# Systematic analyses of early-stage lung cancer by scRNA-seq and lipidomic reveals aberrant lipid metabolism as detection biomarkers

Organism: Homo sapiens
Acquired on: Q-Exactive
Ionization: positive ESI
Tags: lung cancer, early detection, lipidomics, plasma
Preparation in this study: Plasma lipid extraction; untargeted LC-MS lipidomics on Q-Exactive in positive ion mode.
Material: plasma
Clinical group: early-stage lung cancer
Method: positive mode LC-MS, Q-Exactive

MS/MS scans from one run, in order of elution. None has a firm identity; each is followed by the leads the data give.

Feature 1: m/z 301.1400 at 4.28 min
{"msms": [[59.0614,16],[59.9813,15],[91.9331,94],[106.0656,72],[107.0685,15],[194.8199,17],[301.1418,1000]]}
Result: Small ions: 106.0656 C7H8N+, 59.0614 C2H7N2+.

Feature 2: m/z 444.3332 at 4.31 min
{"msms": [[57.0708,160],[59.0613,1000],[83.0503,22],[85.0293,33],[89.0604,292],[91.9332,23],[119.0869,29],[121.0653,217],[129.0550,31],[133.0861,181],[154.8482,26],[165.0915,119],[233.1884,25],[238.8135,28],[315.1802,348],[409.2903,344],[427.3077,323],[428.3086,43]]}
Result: The ion is C24H46NO6+. Confidence 1.00.

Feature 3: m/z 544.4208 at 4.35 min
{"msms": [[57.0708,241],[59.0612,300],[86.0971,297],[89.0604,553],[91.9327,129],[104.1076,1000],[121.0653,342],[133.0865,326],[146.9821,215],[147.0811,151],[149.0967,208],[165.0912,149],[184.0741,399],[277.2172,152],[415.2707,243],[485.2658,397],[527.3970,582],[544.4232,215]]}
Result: Mass differences fit NH3 to 527.3970. Small ions: 104.1076 C5H14NO+, 89.0604 C4H9O2+, 86.0971 C5H12N+, 59.0612 C2H7N2+, 57.0708 C4H9+.

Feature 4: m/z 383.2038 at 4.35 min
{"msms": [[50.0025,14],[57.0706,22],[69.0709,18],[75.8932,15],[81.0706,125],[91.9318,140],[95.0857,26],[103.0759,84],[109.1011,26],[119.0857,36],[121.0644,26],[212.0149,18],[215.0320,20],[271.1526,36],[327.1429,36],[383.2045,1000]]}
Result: The ion is C18H32NaO7+. Another ion of the same compound would help confirm this. Confidence 0.91.

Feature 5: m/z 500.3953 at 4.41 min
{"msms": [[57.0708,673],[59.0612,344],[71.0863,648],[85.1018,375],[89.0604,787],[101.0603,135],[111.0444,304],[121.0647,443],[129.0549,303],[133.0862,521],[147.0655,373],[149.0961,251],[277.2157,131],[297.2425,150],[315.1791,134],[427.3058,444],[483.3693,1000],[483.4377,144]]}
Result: Tentative composition C28H54NO6+. Confidence 0.57.

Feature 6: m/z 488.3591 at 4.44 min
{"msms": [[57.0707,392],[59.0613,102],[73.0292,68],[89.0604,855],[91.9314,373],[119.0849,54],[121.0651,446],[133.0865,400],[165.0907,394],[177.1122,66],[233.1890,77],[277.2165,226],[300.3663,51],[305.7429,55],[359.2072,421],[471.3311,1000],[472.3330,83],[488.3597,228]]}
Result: [M+NH4]+ of C26H46O7, probably CC(C)(C)CC(C)(C)c1ccc(OCCOCCOCCOCCOCCOCCO)cc1. Confidence 0.76.
Chance of each structure for C26H46O7 [M+NH4]+: CC(C)(C)CC(C)(C)c1ccc(OCCOCCOCCOCCOCCOCCO)cc1 (0.76); none of these (0.24)

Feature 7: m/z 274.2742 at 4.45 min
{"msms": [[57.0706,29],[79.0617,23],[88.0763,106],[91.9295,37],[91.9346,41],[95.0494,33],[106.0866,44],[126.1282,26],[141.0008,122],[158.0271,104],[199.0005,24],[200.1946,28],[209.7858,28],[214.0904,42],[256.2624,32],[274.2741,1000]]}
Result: The ion is C16H36NO2+.

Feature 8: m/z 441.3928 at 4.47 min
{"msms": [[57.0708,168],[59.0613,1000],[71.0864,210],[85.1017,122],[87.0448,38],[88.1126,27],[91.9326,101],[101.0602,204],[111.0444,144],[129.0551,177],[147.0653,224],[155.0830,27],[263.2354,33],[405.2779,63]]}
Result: C27H53O4+; most likely C27H52O4 as [M+H]+. No structure assigned. Class: Fatty Acyls. Confidence 0.89.
Chance of each structure for C27H52O4 [M+H]+: CCCCCCCCCCCCCOC(=O)CCCCC(=O)OCCCCCCCC (in silico) (0.14); none of these (0.86)
